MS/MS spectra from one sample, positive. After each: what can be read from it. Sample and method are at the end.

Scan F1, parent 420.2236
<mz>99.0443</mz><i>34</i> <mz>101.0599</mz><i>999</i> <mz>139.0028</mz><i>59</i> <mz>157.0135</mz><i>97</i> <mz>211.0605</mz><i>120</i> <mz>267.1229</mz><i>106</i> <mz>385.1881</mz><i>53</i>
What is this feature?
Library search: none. Formula: undetermined. Small ions: 157.0135 C6H5O5+, 101.0599 C5H9O2+. tR 9.6 min.

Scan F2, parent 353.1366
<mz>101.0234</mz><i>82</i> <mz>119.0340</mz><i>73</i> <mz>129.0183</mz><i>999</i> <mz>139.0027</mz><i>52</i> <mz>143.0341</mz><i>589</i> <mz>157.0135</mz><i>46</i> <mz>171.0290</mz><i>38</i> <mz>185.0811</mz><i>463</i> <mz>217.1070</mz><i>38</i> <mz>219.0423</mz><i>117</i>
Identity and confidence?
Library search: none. Candidate ion formulas, none certain: C14H26O8P+, score 0.57; C19H22NaO5+, score 0.24. If right, neutral C14H25O8P, [M+H]+. Under C14H26O8P+: fragments: 219.0423 C8H12O5P+, 185.0811 C9H13O4+, 157.0135 C6H5O5+, 143.0341 C6H7O4+, 129.0183 C5H5O4+, 119.0340 C4H7O4+, 101.0234 C4H5O3+. tR 9.7 min.

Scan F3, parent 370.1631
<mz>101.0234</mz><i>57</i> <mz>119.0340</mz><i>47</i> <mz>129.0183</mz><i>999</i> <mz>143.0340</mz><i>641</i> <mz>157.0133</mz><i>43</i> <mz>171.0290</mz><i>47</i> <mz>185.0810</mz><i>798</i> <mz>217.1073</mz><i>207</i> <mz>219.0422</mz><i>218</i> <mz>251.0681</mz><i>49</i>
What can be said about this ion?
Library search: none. Candidate ion formulas, none certain: C19H25NNaO5+, score 0.26. Small ions: 143.0340 C6H7O4+, 129.0183 C5H5O4+, 101.0234 C4H5O3+. tR 9.7 min.

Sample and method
Organism listed for the study: Coral reef
Study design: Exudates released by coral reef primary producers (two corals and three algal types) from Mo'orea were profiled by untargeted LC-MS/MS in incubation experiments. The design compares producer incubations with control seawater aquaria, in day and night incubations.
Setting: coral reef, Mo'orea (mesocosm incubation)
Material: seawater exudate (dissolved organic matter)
Data set: IIN - Coral Reef Metabolites Moorea
Repository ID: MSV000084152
